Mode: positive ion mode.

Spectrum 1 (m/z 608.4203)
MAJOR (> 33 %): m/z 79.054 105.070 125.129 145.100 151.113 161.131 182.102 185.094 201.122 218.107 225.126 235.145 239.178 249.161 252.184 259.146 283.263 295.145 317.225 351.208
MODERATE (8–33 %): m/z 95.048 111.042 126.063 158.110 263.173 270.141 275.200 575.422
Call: By mass alone: 145.100 C11H13+, 105.070 C8H9+, 79.054 C6H7+. No formula scored well. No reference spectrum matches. It comes off at 10.4 min.

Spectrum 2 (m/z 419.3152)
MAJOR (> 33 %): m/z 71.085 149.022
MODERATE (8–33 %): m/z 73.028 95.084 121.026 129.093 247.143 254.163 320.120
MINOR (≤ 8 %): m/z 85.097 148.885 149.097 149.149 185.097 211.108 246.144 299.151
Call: Tentative composition C26H43O4+. It comes off at 10.4 min.

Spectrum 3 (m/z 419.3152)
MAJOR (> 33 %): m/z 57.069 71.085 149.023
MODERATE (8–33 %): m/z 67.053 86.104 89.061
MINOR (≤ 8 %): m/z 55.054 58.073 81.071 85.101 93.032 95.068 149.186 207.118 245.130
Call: Formula candidates: C26H43O4+ (55% of fragment height). The first would be C26H42O4 as [M+H]+. Assuming C26H43O4+: fragment formulas: 149.023 C8H5O3+, 71.085 C5H11+, 57.069 C4H9+, 55.054 C4H7+. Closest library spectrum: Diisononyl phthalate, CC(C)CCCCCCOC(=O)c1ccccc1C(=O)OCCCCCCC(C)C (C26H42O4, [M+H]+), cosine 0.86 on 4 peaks; too weak to name it. It comes off at 10.3 min.

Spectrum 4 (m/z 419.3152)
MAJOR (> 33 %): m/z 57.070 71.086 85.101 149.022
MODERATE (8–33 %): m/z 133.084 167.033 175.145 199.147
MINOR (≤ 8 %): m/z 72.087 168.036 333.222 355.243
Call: Formula candidates: C26H43O4+ (67% of fragment height). The first would be C26H42O4 as [M+H]+. Assuming C26H43O4+: main product ions: 167.033 C8H7O4+, 149.022 C8H5O3+, 85.101 C6H13+, 71.086 C5H11+, 57.070 C4H9+. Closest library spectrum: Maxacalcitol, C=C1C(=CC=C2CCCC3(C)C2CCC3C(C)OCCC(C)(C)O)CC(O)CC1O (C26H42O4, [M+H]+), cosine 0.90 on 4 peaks; too weak to name it. It comes off at 10.3 min.

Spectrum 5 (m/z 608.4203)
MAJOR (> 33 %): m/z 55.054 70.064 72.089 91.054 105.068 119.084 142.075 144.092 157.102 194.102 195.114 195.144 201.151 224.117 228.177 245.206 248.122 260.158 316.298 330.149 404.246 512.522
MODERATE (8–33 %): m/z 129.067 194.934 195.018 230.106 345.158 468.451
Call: By mass alone: 91.054 C7H7+, 55.054 C4H7+. No formula scored well. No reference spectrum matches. It comes off at 10.4 min.

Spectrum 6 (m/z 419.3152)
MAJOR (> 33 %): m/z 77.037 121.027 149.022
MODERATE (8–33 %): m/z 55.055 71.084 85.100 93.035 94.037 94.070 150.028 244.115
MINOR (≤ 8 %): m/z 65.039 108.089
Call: Ion C26H43O4+, likely [M+H]+ of C26H42O4; structure open. It comes off at 10.4 min.

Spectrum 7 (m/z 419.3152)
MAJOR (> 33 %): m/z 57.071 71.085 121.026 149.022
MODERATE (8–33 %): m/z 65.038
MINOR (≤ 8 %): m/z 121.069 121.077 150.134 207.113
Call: Ion formula C26H43O4+; adduct and structure open. This scan alone may not settle the call. It comes off at 10.3 min.

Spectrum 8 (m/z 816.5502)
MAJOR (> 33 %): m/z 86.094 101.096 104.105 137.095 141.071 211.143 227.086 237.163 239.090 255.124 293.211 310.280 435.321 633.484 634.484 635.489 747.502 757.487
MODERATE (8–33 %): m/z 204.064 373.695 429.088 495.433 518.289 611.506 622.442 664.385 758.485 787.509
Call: Tentative composition C45H80NNaO8P+. Confidence 0.55. It comes off at 10.4 min.
Annotated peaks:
m/z 101.096 C6H13O+
m/z 137.095 C9H13O+
m/z 141.071 C11H9+
m/z 227.086 C18H11+
m/z 237.163 C18H21+
m/z 239.090 C12H15O5+
m/z 255.124 C13H19O5+
m/z 293.211 C18H29O3+
m/z 518.289 C25H45NO8P+
m/z 758.485 C42H72NaO8P+•
m/z 787.509 C43H75NNaO8P+•

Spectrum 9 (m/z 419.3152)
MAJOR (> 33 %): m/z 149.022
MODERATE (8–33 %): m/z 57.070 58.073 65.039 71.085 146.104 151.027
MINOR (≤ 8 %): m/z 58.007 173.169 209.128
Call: Ion formula C26H43O4+; adduct and structure open. It comes off at 10.5 min.

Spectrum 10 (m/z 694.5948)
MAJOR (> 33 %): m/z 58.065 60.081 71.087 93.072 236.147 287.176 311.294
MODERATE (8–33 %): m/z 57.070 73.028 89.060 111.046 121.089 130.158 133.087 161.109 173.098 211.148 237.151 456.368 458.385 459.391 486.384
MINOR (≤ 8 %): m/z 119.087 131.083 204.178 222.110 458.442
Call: By mass alone: 130.158 C8H20N+, 89.060 C4H9O2+, 73.028 C3H5O2+, 60.081 C3H10N+, 58.065 C3H8N+, 57.070 C4H9+. No formula scored well. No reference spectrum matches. It comes off at 10.4 min.

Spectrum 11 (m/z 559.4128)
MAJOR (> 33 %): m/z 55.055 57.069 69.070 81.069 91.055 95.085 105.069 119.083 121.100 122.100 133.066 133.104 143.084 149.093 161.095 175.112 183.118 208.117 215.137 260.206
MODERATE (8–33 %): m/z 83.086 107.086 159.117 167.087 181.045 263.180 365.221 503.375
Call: By mass alone: 159.117 C12H15+, 121.100 C9H13+, 107.086 C8H11+, 95.085 C7H11+, 83.086 C6H11+, 69.070 C5H9+, 55.055 C4H7+. No formula scored well. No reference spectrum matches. It comes off at 10.4 min.

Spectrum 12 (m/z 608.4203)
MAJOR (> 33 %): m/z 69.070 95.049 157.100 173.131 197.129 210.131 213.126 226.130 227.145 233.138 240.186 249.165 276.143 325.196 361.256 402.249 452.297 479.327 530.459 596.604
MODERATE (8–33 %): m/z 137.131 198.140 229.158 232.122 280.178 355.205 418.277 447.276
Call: By mass alone: 157.100 C12H13+, 95.049 C6H7O+, 69.070 C5H9+. No formula scored well. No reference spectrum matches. It comes off at 10.4 min.

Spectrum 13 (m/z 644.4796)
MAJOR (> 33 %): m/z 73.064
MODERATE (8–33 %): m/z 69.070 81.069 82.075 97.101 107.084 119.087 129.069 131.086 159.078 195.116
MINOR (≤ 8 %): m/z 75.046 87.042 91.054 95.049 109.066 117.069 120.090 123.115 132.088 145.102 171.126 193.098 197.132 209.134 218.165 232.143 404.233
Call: By mass alone: 131.086 C10H11+, 129.069 C10H9+, 97.101 C7H13+, 91.054 C7H7+, 81.069 C6H9+, 69.070 C5H9+. No formula scored well. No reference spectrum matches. It comes off at 10.5 min.

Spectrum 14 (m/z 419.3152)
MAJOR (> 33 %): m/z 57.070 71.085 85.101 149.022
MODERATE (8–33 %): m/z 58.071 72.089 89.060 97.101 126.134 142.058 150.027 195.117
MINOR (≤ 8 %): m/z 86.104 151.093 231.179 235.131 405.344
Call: Formula candidates: C26H43O4+ (65% of fragment height). Assuming C26H43O4+: main product ions: 195.117 C15H15+, 149.022 C8H5O3+, 97.101 C7H13+, 85.101 C6H13+, 71.085 C5H11+, 57.070 C4H9+. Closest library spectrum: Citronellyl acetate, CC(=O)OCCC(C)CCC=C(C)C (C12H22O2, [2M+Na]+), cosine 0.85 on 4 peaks; too weak to name it. It comes off at 10.3 min.

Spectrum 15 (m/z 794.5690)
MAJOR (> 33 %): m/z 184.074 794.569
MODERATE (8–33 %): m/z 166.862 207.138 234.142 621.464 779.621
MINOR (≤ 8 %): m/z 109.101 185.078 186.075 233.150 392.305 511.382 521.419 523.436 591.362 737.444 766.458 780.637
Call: Tentative composition C45H81NO8P+. Likely class: Glycerophospholipids. Confidence 0.87. It comes off at 10.3 min.
Annotated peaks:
m/z 109.101 C8H13+
m/z 207.138 C13H19O2+
m/z 621.464 C37H66O5P+ (loss of C8H15NO3)
m/z 794.569 precursor

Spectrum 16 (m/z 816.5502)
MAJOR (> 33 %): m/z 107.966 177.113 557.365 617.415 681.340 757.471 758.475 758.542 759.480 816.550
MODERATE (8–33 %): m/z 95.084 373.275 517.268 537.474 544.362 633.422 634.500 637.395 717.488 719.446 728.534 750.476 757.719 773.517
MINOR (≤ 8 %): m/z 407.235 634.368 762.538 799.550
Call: Ion formula C45H80NNaO8P+; adduct and structure open. Another ion of the same compound would help confirm this. It comes off at 10.4 min.

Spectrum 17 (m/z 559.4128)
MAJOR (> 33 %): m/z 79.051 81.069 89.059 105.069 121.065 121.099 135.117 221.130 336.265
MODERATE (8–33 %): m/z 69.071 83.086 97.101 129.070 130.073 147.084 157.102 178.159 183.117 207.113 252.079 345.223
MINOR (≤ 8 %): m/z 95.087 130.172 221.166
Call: By mass alone: 135.117 C10H15+, 129.070 C10H9+, 105.069 C8H9+, 97.101 C7H13+, 89.059 C4H9O2+. No formula scored well. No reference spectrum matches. It comes off at 10.4 min.

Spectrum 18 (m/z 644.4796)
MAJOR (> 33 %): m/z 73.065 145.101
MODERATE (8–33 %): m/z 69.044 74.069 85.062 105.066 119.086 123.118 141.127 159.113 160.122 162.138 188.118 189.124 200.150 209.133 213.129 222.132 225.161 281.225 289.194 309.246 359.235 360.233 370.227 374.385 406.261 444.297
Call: By mass alone: 159.113 C7H15N2O2+, 145.101 C11H13+, 119.086 C9H11+, 69.044 C3H5N2+. No formula scored well. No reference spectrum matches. It comes off at 10.5 min.

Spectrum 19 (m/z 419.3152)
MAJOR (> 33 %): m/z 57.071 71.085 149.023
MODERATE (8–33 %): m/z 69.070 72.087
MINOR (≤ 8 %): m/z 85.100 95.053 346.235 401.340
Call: Formula candidates: C26H43O4+ (73% of fragment height). The first would be C26H42O4 as [M+H]+. Assuming C26H43O4+: main product ions: 149.023 C8H5O3+, 85.100 C6H13+, 71.085 C5H11+, 69.070 C5H9+, 57.071 C4H9+. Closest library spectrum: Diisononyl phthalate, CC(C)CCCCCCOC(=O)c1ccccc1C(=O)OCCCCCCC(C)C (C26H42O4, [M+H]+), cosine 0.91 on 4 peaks; too weak to name it. It comes off at 10.5 min.

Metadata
Organism: Tunicata
MS platform: 6545 Q-TOF LC/MS
Preparation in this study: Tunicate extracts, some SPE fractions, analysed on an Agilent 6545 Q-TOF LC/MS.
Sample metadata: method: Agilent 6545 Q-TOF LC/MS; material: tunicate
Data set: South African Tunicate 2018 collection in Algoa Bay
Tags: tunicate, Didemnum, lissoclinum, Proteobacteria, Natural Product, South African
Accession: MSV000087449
